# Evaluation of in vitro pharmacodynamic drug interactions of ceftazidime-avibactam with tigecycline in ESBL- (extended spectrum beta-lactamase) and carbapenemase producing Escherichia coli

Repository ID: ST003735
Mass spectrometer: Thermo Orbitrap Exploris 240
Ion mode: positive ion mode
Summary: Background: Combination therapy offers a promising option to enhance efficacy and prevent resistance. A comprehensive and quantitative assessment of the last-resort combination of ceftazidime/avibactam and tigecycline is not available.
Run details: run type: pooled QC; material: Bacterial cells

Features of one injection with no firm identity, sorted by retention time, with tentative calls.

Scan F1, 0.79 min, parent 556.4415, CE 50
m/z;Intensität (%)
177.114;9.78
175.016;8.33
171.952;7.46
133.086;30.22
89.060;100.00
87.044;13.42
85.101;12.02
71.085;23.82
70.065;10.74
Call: Likely Octaethylene glycol monododecyl ether, CCCCCCCCCCCCOCCOCCOCCOCCOCCOCCOCCOCCO or a close isomer (C28H58O9, [M+NH4]+). Likely class: Organooxygen compounds.
Ranked candidates for C28H58O9 [M+NH4]+: Octaethylene glycol monododecyl ether, CCCCCCCCCCCCOCCOCCOCCOCCOCCOCCOCCOCCO 0.72 | none of these 0.28
Assigned peaks: 133.086 C6H13O3+ | 89.060 C4H9O2+ | 87.044 C4H7O2+ | 85.101 C6H13+ | 71.085 C5H11+

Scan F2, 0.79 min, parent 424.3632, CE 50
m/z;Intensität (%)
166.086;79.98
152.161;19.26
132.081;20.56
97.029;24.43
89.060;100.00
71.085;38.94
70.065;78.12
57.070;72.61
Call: Tentative composition C22H50NO6+. Likely class: Organooxygen compounds. A better scan would help confirm this.
Assigned peaks: 97.029 C5H5O2+ | 71.085 C5H11+ | 57.070 C4H9+

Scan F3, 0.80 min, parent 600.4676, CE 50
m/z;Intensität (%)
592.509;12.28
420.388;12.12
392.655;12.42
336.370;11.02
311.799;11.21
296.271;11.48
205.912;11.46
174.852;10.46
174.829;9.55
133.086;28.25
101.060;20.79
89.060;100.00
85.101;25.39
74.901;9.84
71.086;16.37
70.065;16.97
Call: [M+NH4]+ of C30H62O10; a weak lead is Polidocanol, CCCCCCCCCCCCOCCOCCOCCOCCOCCOCCOCCOCCOCCO or something close to it. Likely class: Organooxygen compounds.
Ranked candidates for C30H62O10 [M+NH4]+: Polidocanol, CCCCCCCCCCCCOCCOCCOCCOCCOCCOCCOCCOCCOCCO 0.69 | none of these 0.31
Assigned peaks: 133.086 C6H13O3+ | 101.060 C5H9O2+ | 89.060 C4H9O2+ | 85.101 C6H13+ | 71.086 C5H11+

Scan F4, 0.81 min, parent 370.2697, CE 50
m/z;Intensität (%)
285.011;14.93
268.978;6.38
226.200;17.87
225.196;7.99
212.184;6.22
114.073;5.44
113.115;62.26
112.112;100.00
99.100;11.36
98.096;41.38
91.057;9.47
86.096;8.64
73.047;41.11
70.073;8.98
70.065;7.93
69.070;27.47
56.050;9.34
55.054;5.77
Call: Likely formula C19H35N3O4 ([M+H]+, ion C19H36N3O4+). A better scan would help confirm this.
Assigned peaks: 225.196 C13H25N2O+ | 112.112 C7H14N+ | 98.096 C6H12N+ | 86.096 C5H12N+ | 70.065 C4H8N+ | 69.070 C5H9+ | 56.050 C3H6N+ | 55.054 C4H7+

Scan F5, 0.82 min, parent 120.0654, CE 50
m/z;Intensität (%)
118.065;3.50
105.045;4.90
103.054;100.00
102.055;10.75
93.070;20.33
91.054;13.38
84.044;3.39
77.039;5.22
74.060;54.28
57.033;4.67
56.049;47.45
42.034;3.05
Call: Composition C4H10NO3+; not identified further.

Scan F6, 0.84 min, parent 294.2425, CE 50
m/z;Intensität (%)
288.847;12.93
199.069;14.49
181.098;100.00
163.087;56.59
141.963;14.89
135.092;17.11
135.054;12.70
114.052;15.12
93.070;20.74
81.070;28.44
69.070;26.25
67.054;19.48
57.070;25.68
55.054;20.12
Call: Tentative composition C18H32NO2+. Much of the strong signal is not assigned to this ion.

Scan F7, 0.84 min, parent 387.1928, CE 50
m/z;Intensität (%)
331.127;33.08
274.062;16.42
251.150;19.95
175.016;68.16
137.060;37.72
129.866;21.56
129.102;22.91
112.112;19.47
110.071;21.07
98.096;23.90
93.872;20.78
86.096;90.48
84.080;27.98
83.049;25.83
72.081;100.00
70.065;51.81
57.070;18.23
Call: Fragments with one fitting formula: 137.060 C8H9O2+, 129.102 C6H13N2O+, 112.112 C7H14N+, 110.071 C5H8N3+, 98.096 C6H12N+, 86.096 C5H12N+, 84.080 C5H10N+, 83.049 C5H7O+, 72.081 C4H10N+, 70.065 C4H8N+, 57.070 C4H9+.

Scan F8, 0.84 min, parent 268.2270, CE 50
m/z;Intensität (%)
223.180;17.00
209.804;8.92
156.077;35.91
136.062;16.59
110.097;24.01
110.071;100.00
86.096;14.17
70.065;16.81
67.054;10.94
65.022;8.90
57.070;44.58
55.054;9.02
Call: Composition C16H30NO2+; not identified further. A better scan would help confirm this.

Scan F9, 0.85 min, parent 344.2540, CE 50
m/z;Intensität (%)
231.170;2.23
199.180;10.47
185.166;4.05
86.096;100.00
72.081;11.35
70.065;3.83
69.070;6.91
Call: [M+H]+ of C17H33N3O4; a weak lead is Leu-Ile-Val, CCC(C)C(NC(=O)C(N)CC(C)C)C(=O)NC(C(=O)O)C(C)C or something close to it.
Ranked candidates for C17H33N3O4 [M+H]+: Ile-Ile-Val, CCC(C)C(N)C(=O)NC(C(=O)NC(C(=O)O)C(C)C)C(C)CC 0.18 | Leu-Ile-Val, CCC(C)C(NC(=O)C(N)CC(C)C)C(=O)NC(C(=O)O)C(C)C 0.07 | Ile-Leu-Val, CCC(C)C(N)C(=O)NC(CC(C)C)C(=O)NC(C(=O)O)C(C)C 0.07 | Leu-Leu-Val, CC(C)CC(N)C(=O)NC(CC(C)C)C(=O)NC(C(=O)O)C(C)C 0.05 | none of these 0.63
Assigned peaks: 199.180 C11H23N2O+ | 86.096 C5H12N+ | 72.081 C4H10N+ | 69.070 C5H9+

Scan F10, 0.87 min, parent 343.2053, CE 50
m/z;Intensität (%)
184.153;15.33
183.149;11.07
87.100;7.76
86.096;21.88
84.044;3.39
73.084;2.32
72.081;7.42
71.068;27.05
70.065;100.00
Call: Likely formula C16H27N3O5 ([M+H]+, ion C16H28N3O5+). What was isolated is the M+1 isotope of that ion. The spectrum may be mixed.

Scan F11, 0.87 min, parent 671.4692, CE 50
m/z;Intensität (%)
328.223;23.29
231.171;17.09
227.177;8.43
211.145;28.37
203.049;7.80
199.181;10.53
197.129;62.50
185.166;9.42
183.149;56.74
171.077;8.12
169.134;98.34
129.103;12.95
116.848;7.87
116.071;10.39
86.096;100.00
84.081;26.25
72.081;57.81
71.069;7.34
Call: Fragments with one fitting formula: 169.134 C9H17N2O+, 129.103 C6H13N2O+, 86.096 C5H12N+, 84.081 C5H10N+, 72.081 C4H10N+.

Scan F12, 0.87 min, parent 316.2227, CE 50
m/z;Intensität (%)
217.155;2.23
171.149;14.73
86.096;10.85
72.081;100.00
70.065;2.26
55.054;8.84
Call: Likely CC(C)C(N)C(=O)NC(C(=O)NC(C(=O)O)C(C)C)C(C)C or a close isomer (C15H29N3O4, [M+H]+). Likely class: Polypeptides.
Ranked candidates for C15H29N3O4 [M+H]+: CC(C)C(N)C(=O)NC(C(=O)NC(C(=O)O)C(C)C)C(C)C 0.77 | none of these 0.23
Assigned peaks: 171.149 C9H19N2O+ | 86.096 C5H12N+ | 72.081 C4H10N+ | 55.054 C4H7+

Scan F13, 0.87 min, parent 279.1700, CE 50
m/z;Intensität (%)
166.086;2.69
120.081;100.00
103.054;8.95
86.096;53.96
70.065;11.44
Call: [M+H]+ of C15H22N2O3; a weak lead is H-Leu-Phe-OH, CC(C)CC(N)C(=O)NC(Cc1ccccc1)C(=O)O or something close to it. Likely class: Carboxylic acids and derivatives.
Ranked candidates for C15H22N2O3 [M+H]+: H-Leu-Phe-OH, CC(C)CC(N)C(=O)NC(Cc1ccccc1)C(=O)O 0.16 | Phenylalanylisoleucine, CCC(C)C(NC(=O)C(N)Cc1ccccc1)C(=O)O 0.11 | H-Ile-Phe, CCC(C)C(N)C(=O)NC(Cc1ccccc1)C(=O)O 0.08 | H-Phe-Leu-OH, CC(C)CC(NC(=O)C(N)Cc1ccccc1)C(=O)O 0.03 | none of these 0.62
Assigned peaks: 120.081 C8H10N+ | 103.054 C8H7+ | 86.096 C5H12N+ | 70.065 C4H8N+

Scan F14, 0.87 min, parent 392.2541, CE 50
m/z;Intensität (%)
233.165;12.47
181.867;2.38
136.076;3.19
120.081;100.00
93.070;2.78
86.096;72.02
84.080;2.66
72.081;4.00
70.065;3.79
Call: [M+H]+ of C21H33N3O4; a weak lead is Phe-Leu-Ile, CCC(C)C(NC(=O)C(CC(C)C)NC(=O)C(N)Cc1ccccc1)C(=O)O or something close to it. Likely class: Polypeptides.
Assigned peaks: 233.165 C14H21N2O+ | 120.081 C8H10N+ | 86.096 C5H12N+ | 72.081 C4H10N+

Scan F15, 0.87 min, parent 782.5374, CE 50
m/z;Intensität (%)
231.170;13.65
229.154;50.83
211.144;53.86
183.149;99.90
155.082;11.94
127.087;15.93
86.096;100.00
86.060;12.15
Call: Fragments with one fitting formula: 127.087 C6H11N2O+, 86.096 C5H12N+, 86.060 C4H8NO+.
